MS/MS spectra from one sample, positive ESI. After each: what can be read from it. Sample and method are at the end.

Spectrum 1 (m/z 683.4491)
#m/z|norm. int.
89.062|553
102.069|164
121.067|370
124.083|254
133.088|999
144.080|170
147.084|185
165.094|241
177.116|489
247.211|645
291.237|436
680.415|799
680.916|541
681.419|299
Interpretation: By mass alone: 89.062 C4H9O2+. Often a marker: 89.062 (polyethylene glycol unit); isomers are possible. Elutes at 7.0 min.

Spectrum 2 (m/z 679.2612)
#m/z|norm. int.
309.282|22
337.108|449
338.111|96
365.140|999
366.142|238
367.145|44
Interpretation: Formula candidates: C33H43O15+, score 0.50. Elutes at 8.5 min.

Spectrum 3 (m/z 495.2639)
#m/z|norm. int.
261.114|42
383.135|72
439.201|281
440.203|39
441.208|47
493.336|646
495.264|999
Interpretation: Best ion formula, uncertain: C30H40O4P+. A better scan would help confirm this. Elutes at 8.1 min.

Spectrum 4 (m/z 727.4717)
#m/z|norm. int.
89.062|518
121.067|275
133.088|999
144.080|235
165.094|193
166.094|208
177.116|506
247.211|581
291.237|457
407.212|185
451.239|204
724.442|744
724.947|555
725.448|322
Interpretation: By mass alone: 89.062 C4H9O2+. Often a marker: 89.062 (polyethylene glycol unit); isomers are possible. Elutes at 7.0 min.

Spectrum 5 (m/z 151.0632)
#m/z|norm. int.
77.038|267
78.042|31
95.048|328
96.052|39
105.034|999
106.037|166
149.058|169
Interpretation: C6H7N4O+; most likely C6H6N4O as [M+H]+. No structure assigned. A better scan would help confirm this. Confidence 0.84. Elutes at 6.1 min.

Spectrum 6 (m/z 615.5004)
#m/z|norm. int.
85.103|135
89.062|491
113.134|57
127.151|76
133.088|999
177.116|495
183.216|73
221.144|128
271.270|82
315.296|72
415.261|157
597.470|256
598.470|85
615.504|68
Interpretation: By mass alone: 113.134 C8H17+, 89.062 C4H9O2+, 85.103 C6H13+. Often a marker: 89.062 (polyethylene glycol unit); isomers are possible. Elutes at 7.4 min.

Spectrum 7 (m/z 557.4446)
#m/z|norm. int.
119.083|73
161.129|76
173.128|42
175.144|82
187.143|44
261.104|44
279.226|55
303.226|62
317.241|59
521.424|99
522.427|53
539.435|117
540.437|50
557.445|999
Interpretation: Mass differences fit H2O to 539.435, 2 H2O to 521.424. Formula candidates: C31H62N2O4P+, score 0.08. Elutes at 6.6 min.

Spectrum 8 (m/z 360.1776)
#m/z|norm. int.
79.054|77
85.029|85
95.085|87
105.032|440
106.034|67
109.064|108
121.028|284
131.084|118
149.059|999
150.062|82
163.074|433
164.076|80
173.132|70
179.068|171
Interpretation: The ion is C20H26NO5+. A better scan would help confirm this. Confidence 0.94. Elutes at 6.0 min.
Assigned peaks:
- 79.054 C6H7+
- 85.029 C4H5O2+
- 95.085 C7H11+
- 105.032 C7H5O+
- 109.064 C7H9O+
- 121.028 C7H5O2+
- 149.059 C9H9O2+
- 163.074 C10H11O2+
- 173.132 C13H17+

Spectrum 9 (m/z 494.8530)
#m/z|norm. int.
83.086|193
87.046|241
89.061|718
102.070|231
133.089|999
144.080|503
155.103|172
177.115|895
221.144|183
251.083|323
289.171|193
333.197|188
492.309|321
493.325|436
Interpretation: By mass alone: 89.061 C4H9O2+, 83.086 C6H11+. Often a marker: 89.061 (polyethylene glycol unit); isomers are possible. Elutes at 7.4 min.

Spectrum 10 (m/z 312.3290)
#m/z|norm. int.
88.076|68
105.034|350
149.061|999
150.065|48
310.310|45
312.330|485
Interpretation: The ion is C20H42NO+. A better scan would help confirm this. Much of the strong signal is not assigned to this ion. Elutes at 8.9 min.

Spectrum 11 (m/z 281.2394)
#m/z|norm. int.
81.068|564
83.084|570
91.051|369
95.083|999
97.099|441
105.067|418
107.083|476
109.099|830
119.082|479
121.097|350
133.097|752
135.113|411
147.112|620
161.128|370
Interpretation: No confident match or formula. Elutes at 6.8 min.

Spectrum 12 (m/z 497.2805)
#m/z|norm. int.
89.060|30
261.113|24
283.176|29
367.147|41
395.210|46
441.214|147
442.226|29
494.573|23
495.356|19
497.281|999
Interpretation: Mass differences fit C4H8 to 441.214. By mass alone: 89.060 C4H9O2+. Often a marker: 89.060 (polyethylene glycol unit); isomers are possible. Formula candidates: C23H47O7P2+, score 0.13. Elutes at 7.7 min.

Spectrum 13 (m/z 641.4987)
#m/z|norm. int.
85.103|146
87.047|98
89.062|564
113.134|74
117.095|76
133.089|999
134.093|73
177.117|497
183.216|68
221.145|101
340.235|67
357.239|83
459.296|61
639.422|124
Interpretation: By mass alone: 113.134 C8H17+, 85.103 C6H13+. Elutes at 7.3 min.

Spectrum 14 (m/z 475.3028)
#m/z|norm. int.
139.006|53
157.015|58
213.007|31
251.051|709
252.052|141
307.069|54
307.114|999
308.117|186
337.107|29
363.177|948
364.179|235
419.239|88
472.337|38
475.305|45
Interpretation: The ion is C28H44O4P+. A better scan would help confirm this. Much of the strong signal is not assigned to this ion. Elutes at 8.1 min.

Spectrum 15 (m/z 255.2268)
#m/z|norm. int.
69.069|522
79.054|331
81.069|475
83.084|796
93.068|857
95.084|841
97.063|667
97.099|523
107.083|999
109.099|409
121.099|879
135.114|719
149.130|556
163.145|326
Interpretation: No confident match or formula. Elutes at 6.4 min.

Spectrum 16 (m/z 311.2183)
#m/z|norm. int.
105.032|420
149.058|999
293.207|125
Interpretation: C18H31O4+; most likely C18H30O4 as [M+H]+. No structure assigned. A better scan would help confirm this. Confidence 0.74. Elutes at 6.1 min.
Assigned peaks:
- 105.032 C7H5O+
- 149.058 C9H9O2+

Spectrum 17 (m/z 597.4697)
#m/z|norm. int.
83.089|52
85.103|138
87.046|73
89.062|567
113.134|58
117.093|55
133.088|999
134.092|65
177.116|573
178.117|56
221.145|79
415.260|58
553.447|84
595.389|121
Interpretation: By mass alone: 113.134 C8H17+, 89.062 C4H9O2+, 87.046 C4H7O2+. Often a marker: 89.062 (polyethylene glycol unit); isomers are possible. Elutes at 7.3 min.

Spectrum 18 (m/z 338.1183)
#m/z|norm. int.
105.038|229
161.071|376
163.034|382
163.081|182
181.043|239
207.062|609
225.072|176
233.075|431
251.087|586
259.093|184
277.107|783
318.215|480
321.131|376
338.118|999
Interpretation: Formula candidates: C15H20N3O4S+, score 0.17. Elutes at 7.3 min.

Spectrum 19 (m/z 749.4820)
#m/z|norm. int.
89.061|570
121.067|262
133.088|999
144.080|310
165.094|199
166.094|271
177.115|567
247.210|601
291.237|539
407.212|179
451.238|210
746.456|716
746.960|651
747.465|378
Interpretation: By mass alone: 89.061 C4H9O2+. Often a marker: 89.061 (polyethylene glycol unit); isomers are possible. Elutes at 7.0 min.

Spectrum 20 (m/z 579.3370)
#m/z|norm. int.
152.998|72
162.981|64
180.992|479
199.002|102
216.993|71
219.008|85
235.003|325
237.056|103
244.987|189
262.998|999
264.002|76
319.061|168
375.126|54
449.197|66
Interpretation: Best ion formula, uncertain: C28H52O10P+. A better scan would help confirm this. Elutes at 8.3 min.

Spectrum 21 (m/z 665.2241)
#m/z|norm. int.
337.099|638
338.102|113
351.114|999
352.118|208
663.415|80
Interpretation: Formula candidates: C35H37O13+, score 0.26. Elutes at 6.4 min.

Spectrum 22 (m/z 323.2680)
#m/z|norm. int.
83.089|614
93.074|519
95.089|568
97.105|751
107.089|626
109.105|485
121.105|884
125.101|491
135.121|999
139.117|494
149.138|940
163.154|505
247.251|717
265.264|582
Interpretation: By mass alone: 163.154 C6H19N4O+. Elutes at 7.2 min.

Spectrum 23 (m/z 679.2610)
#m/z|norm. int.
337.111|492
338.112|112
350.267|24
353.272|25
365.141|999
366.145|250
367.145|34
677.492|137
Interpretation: Formula candidates: C33H43O15+, score 0.30. Elutes at 8.0 min.

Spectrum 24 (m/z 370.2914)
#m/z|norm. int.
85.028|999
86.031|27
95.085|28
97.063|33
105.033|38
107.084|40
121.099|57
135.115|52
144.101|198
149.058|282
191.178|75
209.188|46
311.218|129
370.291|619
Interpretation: Tentatively the lipid CAR 14:1 (C21H40NO4, [M]+). A better scan would help confirm this. Confidence 0.51. Elutes at 6.0 min.
Assigned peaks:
- 85.028 C4H5O2+
- 144.101 C7H14NO2+
- 149.058 C9H9O2+
- 191.178 C14H23+
- 209.188 C14H25O+
- 370.291 C21H40NO4+ (precursor)

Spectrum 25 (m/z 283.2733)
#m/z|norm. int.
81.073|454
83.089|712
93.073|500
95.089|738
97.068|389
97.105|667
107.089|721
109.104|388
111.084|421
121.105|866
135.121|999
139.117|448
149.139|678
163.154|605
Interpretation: Unknown. Elutes at 7.1 min.

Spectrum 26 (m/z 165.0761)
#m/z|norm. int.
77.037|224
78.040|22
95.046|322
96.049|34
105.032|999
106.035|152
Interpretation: Formula candidates: C7H9N4O+, score 0.27. Elutes at 6.8 min.

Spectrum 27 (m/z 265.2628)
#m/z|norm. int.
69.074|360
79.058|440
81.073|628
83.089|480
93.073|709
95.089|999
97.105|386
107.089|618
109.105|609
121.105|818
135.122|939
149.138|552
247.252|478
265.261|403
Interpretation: Best ion formula, uncertain: C17H33N2+. Much of the strong signal is not assigned to this ion. Elutes at 7.2 min.

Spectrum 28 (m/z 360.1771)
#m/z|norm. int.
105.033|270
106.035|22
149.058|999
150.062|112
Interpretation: Best ion formula, uncertain: C20H26NO5+. A better scan would help confirm this. Confidence 0.85. Elutes at 6.0 min.
Assigned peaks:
- 105.033 C7H5O+
- 149.058 C9H9O2+

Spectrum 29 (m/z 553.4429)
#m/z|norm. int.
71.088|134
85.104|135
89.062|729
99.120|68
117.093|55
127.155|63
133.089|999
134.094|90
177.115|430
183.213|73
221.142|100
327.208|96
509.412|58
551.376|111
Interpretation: Best ion formula, uncertain: C28H61N2O8+. Another ion of the same compound would help confirm this. Confidence 0.88. Elutes at 7.4 min.
Assigned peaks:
- 117.093 C6H13O2+
- 183.213 C13H27+
- 509.412 C26H57N2O7+ (C2H4O lost)

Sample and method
Sample origin: Homo sapiens
MS platform: maXis
Preparation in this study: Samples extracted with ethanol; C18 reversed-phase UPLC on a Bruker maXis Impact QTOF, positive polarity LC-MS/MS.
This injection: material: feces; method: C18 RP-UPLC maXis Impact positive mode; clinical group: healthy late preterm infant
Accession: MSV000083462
